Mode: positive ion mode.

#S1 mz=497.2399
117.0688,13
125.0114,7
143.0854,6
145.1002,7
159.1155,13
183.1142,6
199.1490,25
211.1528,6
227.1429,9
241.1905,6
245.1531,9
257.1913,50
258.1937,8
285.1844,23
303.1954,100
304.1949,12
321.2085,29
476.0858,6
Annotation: Ion formula probably C25H37O10+. This scan alone may not settle the call. Estimated probability 0.84. It comes off at 4.0 min.
Peaks: m/z 303.1954 C19H27O3+ | m/z 285.1844 C19H25O2+ | m/z 257.1913 C18H25O+ | m/z 245.1531 C16H21O2+ | m/z 227.1429 C16H19O+ | m/z 199.1490 C15H19+ | m/z 143.0854 C11H11+

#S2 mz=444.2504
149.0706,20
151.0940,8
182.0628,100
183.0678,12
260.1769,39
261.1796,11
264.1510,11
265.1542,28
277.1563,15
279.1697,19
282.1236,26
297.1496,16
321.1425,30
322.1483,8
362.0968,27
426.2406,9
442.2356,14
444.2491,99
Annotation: Composition C24H34N3O5+; not identified further. This scan alone may not settle the call. It comes off at 4.0 min.

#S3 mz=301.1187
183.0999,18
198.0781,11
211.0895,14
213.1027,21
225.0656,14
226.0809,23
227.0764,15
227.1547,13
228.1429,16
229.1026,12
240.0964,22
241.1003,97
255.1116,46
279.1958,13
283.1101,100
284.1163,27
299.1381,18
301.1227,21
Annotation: C16H17N2O4+; most likely C16H16N2O4 as [M+H]+. No structure assigned. It comes off at 4.0 min.

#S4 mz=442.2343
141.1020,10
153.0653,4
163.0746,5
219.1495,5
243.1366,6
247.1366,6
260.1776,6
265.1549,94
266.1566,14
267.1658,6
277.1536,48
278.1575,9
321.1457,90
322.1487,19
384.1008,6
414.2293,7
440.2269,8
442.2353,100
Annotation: Ion formula probably C24H32N3O5+. Estimated probability 0.76. It comes off at 4.0 min.
Peaks: m/z 442.2353 C24H32N3O5+ (precursor) | m/z 321.1457 C16H21N2O5+ | m/z 265.1549 C14H21N2O3+ | m/z 219.1495 C13H19N2O+ | m/z 153.0653 C7H9N2O2+ | m/z 141.1020 C7H13N2O+

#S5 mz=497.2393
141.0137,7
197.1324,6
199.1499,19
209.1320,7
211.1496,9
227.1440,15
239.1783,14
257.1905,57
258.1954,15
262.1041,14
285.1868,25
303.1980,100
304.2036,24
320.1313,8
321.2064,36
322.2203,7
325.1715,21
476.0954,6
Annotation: Composition C25H37O10+; not identified further. This scan alone may not settle the call. It comes off at 4.0 min.

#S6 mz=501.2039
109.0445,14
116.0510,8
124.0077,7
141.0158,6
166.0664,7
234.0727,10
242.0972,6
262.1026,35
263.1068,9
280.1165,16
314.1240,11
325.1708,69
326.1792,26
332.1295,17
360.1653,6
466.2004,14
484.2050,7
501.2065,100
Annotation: C26H30FN2O7+; most likely C26H29FN2O7 as [M+H]+. No structure assigned. Estimated probability 0.74. It comes off at 4.1 min.
Ranked candidates for C26H29FN2O7 [M+H]+: 11% CN(C)CCC=C(c1ccc(F)cc1)c1ccc(C#N)cc1COC1OC(C(=O)O)C(O)C(O)C1O (in silico) | 89% not listed
Peaks: m/z 501.2065 C26H30FN2O7+ (precursor) | m/z 314.1240 C14H20NO7+ | m/z 262.1026 C18H13FN+ | m/z 234.0727 C16H9FN+ | m/z 166.0664 C9H9FNO+ | m/z 116.0510 C5H7FNO+ | m/z 109.0445 C7H6F+

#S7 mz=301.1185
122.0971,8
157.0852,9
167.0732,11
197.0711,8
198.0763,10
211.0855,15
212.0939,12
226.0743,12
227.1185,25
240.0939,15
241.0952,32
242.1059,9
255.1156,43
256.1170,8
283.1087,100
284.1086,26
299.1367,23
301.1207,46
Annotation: C16H17N2O4+; most likely C16H16N2O4 as [M+H]+. No structure assigned. Estimated probability 0.86. It comes off at 4.1 min.
Peaks: m/z 301.1207 C16H17N2O4+ (precursor) | m/z 283.1087 C16H15N2O3+ loss of H2O | m/z 227.1185 C14H15N2O+ loss of C2H2O3 | m/z 226.0743 C13H10N2O2+• | m/z 212.0939 C13H12N2O+• | m/z 198.0763 C9H12NO4+ | m/z 197.0711 C12H9N2O+ | m/z 167.0732 C12H9N+• | m/z 157.0852 C8H13O3+ | m/z 122.0971 C8H12N+

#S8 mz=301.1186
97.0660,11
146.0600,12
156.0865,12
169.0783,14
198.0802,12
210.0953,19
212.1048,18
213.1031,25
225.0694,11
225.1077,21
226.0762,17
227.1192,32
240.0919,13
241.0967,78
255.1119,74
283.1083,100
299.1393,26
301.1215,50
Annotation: Mass differences fit H2O to 283.1083, C2H4O2 to 241.0967, C2H2O3 to 227.1192. Ranked ion formulas (unconfirmed): C12H23NaO5P+, score 0.17. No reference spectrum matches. It comes off at 4.1 min.

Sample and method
Organism: Homo sapiens
MS platform: maXis 4G
Preparation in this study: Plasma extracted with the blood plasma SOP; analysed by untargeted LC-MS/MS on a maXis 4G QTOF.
Study design: Blood plasma from a twin cohort with healthy individuals and patients with liver cirrhosis (NAFLD), plus mouse samples from germ-free and specific-pathogen-free animals, profiled by untargeted LC-MS metabolomics. The design supports comparing cirrhosis with healthy plasma.
Clinical group: healthy
Material: blood plasma
Data set: Nobel twin study blood plasma
